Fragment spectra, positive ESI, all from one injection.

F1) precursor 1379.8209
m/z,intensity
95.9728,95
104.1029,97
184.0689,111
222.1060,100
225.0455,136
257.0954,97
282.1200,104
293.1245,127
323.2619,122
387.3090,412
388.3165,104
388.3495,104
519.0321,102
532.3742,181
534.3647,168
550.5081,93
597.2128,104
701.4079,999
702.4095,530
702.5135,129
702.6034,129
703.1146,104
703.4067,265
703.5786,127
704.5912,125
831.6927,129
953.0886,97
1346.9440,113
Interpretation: Composition C68H124NaO26+; not identified further. Another ion of the same compound would help confirm this. Some main peaks are unassigned, so the spectrum may be mixed. RT = 456 s

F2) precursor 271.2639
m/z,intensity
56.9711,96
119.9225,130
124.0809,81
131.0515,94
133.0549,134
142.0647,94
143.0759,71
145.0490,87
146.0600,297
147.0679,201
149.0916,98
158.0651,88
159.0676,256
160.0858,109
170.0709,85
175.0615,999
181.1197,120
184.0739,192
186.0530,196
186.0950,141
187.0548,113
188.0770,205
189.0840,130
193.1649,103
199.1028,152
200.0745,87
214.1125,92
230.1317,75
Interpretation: Ion formula probably C17H35O2+. Some main peaks are unassigned, so the spectrum may be mixed. RT = 602 s

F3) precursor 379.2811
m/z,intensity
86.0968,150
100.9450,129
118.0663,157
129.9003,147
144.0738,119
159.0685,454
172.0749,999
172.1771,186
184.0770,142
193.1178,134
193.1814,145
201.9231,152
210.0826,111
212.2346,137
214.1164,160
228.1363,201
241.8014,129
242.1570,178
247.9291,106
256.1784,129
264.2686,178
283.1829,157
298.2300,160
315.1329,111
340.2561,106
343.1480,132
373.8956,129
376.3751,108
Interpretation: Low-mass fragments fit 118.0663 C8H8N+, 86.0968 C5H12N+. RT = 528 s

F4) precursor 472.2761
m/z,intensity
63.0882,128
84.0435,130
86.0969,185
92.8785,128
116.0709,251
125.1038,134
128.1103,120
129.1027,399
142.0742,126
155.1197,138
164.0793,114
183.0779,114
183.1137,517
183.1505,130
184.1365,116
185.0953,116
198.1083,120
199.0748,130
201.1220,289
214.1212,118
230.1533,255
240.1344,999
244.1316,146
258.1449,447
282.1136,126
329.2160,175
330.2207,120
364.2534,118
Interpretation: Low-mass fragments fit 116.0709 C5H10NO2+, 86.0969 C5H12N+. Possible markers: 86.0969 (leucine or isoleucine immonium). RT = 183 s

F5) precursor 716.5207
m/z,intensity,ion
121.1096,127,
148.9532,125,
149.1304,141,
164.0101,108,C4H7NO4P+
175.1582,117,
189.0729,113,
233.0204,121,C8H10O6P+
238.2136,113,
239.2610,108,
258.9922,127,
283.2843,135,
305.0449,145,
306.2752,108,
308.2892,172,
435.1831,133,
481.5222,123,
551.5021,127,C35H67O4+
575.4995,999,C37H67O4+
575.5566,127,
576.5034,209,
576.5624,174,
577.5218,645,C37H69O4+
578.5150,287,C36H68NO4+
603.5302,111,
645.5409,147,
646.5245,117,
671.6642,123,
713.8981,119,
Interpretation: Ion formula probably C39H75NO8P+. Likely class: Glycerophospholipids. RT = 741 s

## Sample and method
Study organism: Homo sapiens
Mass spectrometer: maXis
Preparation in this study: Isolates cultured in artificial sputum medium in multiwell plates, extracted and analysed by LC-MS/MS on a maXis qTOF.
Material: culture
Medium: artificial sputum medium
Study: CF Strains ASM Media
Accession: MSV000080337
